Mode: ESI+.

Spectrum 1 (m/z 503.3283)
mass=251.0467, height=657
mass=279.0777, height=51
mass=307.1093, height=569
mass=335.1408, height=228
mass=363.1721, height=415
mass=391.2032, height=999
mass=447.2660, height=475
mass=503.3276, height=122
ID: Tentatively bis(2,4-ditert-butylphenyl) ethyl phosphate, CCOP(=O)(Oc1ccc(C(C)(C)C)cc1C(C)(C)C)Oc1ccc(C(C)(C)C)cc1C(C)(C)C (C30H47O4P, [M+H]+). Estimated probability 0.64. Retention time: 12.2 min.
Structure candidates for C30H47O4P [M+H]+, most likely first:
- bis(2,4-ditert-butylphenyl) ethyl phosphate, CCOP(=O)(Oc1ccc(C(C)(C)C)cc1C(C)(C)C)Oc1ccc(C(C)(C)C)cc1C(C)(C)C: 0.64
- something else: 0.36
Peak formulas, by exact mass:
- 251.0467 = C12H12O4P+
- 279.0777 = C14H16O4P+
- 307.1093 = C16H20O4P+ (loss of C14H28)
- 335.1408 = C18H24O4P+ (loss of C12H24)
- 363.1721 = C20H28O4P+ (loss of C10H20)
- 391.2032 = C22H32O4P+ (loss of C8H16)
- 447.2660 = C26H40O4P+ (loss of C4H8)
- 503.3276 = C30H48O4P+ (precursor)

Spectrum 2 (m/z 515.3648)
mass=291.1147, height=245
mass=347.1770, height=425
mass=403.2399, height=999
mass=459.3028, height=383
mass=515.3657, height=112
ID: Tentatively Irgafos 38, CCOP(Oc1c(C)cc(C(C)(C)C)cc1C(C)(C)C)Oc1c(C)cc(C(C)(C)C)cc1C(C)(C)C or a related isomer (C32H51O3P, [M+H]+). Class: Benzene and substituted derivatives. Estimated probability 0.52. Retention time: 12.7 min.
Structure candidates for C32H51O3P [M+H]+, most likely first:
- Irgafos 38, CCOP(Oc1c(C)cc(C(C)(C)C)cc1C(C)(C)C)Oc1c(C)cc(C(C)(C)C)cc1C(C)(C)C: 0.21
- CCCCOP(Oc1ccc(C(C)(C)C)cc1C(C)(C)C)Oc1ccc(C(C)(C)C)cc1C(C)(C)C (in silico): 0.07
- tert-butyl bis(2,4-ditert-butylphenyl) phosphite, CC(C)(C)OP(Oc1ccc(C(C)(C)C)cc1C(C)(C)C)Oc1ccc(C(C)(C)C)cc1C(C)(C)C: 0.07
- something else: 0.65
Peak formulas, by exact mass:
- 291.1147 = C16H20O3P+
- 347.1770 = C20H28O3P+ (loss of C12H24)
- 403.2399 = C24H36O3P+ (loss of C8H16)
- 459.3028 = C28H44O3P+ (loss of C4H8)
- 515.3657 = C32H52O3P+ (precursor)

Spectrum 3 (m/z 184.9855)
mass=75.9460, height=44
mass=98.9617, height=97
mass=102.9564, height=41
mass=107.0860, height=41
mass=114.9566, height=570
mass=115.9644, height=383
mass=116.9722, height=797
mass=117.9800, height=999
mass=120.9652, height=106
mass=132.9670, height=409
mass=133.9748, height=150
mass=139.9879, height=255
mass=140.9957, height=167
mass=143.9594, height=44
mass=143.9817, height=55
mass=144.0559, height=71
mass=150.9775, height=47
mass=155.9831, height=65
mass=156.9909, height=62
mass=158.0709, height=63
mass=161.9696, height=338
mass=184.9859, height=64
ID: Reads as inorganic or metal-containing ion. Estimated probability 0.80. Retention time: 12.4 min.

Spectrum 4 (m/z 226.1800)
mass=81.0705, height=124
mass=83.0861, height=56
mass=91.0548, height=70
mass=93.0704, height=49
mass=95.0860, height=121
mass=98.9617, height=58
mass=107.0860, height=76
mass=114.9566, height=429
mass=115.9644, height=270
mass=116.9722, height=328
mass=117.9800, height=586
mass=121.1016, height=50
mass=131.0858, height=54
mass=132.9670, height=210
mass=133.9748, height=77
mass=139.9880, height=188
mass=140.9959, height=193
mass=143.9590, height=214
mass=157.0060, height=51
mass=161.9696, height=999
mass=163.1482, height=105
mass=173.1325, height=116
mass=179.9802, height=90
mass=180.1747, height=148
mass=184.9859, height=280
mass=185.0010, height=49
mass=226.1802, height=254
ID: Best ion formula, uncertain: C13H24NO2+. The call may need more than this one scan. Much of the strong signal is not assigned to this ion. Retention time: 12.1 min.

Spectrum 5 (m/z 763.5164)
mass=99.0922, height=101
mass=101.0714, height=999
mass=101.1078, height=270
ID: Small ions: 101.1078 C5H13N2+, 101.0714 C4H9N2O+, 99.0922 C5H11N2+. No confident formula. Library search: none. Retention time: 12.9 min.

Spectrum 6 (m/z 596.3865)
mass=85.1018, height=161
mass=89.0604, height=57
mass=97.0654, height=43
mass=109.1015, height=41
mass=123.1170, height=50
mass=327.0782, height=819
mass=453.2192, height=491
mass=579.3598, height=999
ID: Ion C36H55NO4P+, likely [M+NH4]+ of C36H51O4P; structure open. Estimated probability 0.76. Retention time: 12.0 min.
Peak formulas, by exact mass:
- 85.1018 = C6H13+
- 97.0654 = C6H9O+
- 109.1015 = C8H13+
- 123.1170 = C9H15+
- 327.0782 = C18H16O4P+
- 453.2192 = C27H34O4P+ (loss of C9H21N)
- 579.3598 = C36H52O4P+ (loss of NH3)

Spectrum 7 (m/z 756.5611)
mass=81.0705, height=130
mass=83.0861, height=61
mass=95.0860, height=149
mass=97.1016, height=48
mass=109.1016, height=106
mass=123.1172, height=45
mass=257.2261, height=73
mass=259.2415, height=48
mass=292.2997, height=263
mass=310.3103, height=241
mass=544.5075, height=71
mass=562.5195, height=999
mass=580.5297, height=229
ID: Tentatively CCCCC=CCCCCCCCCC(O)C(=O)NC(COC1OC(C(=O)O)C(O)C(O)C1O)C(O)CCCCCCCCCC=CCCCCCC or a related isomer (C42H77NO10, [M+H]+). Class: Sphingolipids. Estimated probability 0.52. Retention time: 12.2 min.
Structure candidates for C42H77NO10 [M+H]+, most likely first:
- CCCCC=CCCCCCCCCC(O)C(=O)NC(COC1OC(C(=O)O)C(O)C(O)C1O)C(O)CCCCCCCCCC=CCCCCCC: 0.20
- something else: 0.80
Peak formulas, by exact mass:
- 81.0705 = C6H9+
- 83.0861 = C6H11+
- 95.0860 = C7H11+
- 97.1016 = C7H13+
- 109.1016 = C8H13+
- 123.1172 = C9H15+
- 257.2261 = C19H29+
- 292.2997 = C20H38N+
- 310.3103 = C20H40NO+
- 562.5195 = C36H68NO3+ (loss of C6H10O7)
- 580.5297 = C36H70NO4+ (loss of C6H8O6)

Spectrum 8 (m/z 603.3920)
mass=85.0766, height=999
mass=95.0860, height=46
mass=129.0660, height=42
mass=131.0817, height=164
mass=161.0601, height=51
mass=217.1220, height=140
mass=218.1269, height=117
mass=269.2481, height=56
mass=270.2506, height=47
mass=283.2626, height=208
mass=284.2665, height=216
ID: Small ions: 131.0817 C5H11N2O2+, 85.0766 C4H9N2+. No confident formula. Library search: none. Retention time: 11.9 min.

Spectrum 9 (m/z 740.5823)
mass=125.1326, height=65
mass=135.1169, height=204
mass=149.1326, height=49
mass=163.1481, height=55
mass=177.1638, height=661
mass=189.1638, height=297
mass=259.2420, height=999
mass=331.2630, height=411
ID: Ion C46H78NO6+, likely [M+NH4]+ of C46H74O6; structure open. Estimated probability 0.82. Retention time: 11.8 min.
Structure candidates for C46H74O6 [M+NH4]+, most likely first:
- CC(C)C1CCC2C(=CCC3C(C)(C(=O)OCCOCCOCCOC(=O)C4(C)CCCC5(C)C6CCC(C(C)C)CC6=CCC45)CCCC23C)C1 (in silico): 0.11
- something else: 0.89
Peak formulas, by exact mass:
- 125.1326 = C9H17+
- 135.1169 = C10H15+
- 149.1326 = C11H17+
- 163.1481 = C12H19+
- 177.1638 = C13H21+
- 189.1638 = C14H21+
- 259.2420 = C19H31+
- 331.2630 = C22H35O2+

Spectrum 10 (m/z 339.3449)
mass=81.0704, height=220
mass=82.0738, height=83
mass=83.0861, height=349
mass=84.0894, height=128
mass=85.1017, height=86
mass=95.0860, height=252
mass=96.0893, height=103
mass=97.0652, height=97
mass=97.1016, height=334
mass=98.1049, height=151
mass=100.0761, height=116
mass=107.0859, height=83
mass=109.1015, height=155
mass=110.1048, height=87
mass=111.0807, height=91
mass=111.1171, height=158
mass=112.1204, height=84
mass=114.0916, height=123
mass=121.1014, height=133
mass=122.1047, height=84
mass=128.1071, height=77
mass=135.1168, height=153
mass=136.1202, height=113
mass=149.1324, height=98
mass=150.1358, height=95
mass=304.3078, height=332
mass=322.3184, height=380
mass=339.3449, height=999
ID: Ion formula C22H44NO+; adduct and structure open. The selected precursor is its M+1 isotope peak. Estimated probability 0.98. Retention time: 12.7 min.

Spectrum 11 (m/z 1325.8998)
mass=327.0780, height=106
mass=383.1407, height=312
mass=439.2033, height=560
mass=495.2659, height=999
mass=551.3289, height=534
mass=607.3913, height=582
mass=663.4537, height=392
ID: Tentatively Tris(2,4-di-tert-butylphenyl)phosphate, CC(C)(C)c1ccc(OP(=O)(Oc2ccc(C(C)(C)C)cc2C(C)(C)C)Oc2ccc(C(C)(C)C)cc2C(C)(C)C)c(C(C)(C)C)c1 or a related isomer (C42H63O4P, [2M+H]+). Another ion of the same compound would help confirm this. Estimated probability 0.52. Retention time: 13.0 min.
Peak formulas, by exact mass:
- 327.0780 = C18H16O4P+
- 383.1407 = C22H24O4P+
- 439.2033 = C26H32O4P+

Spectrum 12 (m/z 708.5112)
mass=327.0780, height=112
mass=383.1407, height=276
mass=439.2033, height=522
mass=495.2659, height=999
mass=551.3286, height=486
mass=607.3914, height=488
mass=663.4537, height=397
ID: Neutral losses: C2H7N to 663.4537. Formula candidates: C44H71NO4P+, score 0.18. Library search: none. Retention time: 12.9 min.

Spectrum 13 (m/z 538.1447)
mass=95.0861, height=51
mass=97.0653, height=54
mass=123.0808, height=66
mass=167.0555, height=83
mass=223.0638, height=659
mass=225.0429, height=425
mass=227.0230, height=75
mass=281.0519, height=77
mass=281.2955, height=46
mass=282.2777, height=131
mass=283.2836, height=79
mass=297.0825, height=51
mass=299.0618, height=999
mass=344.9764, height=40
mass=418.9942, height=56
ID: Reads as siloxane background ion. Estimated probability 0.95. Retention time: 11.8 min.

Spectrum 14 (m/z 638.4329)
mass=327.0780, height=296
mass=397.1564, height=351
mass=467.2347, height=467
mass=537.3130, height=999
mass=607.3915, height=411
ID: Neutral losses: CH5N to 607.3915. Formula candidates: C39H61NO4P+, score 0.17. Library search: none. Retention time: 12.6 min.

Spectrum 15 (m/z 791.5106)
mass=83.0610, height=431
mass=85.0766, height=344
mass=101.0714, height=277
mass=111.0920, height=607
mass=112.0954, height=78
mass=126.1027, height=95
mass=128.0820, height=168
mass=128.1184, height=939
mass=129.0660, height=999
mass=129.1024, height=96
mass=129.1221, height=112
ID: Small ions: 129.1024 C6H13N2O+, 129.0660 C5H9N2O2+, 128.1184 C6H14N3+, 128.0820 C5H10N3O+, 126.1027 C6H12N3+, 111.0920 C6H11N2+, 101.0714 C4H9N2O+, 85.0766 C4H9N2+, 83.0610 C4H7N2+. No confident formula. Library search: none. Retention time: 12.9 min.

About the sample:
Sample origin: Pseudo-nitzschia australis
MS platform: Q Exactive
Preparation in this study: Cells extracted with 20% MeOH; supernatants enriched and desalted by PPL solid phase extraction. Q Exactive, top5 DDA MS/MS, positive mode.
Method: Q Exactive, positive mode, top5 DDA
Material: cell extract
Extract: 20% methanol
Dataset: Pseudonitzschia Cell Extracts 191228
Keywords: Pseudo-Nitzschia, Metabolomics, GNPS
Accession: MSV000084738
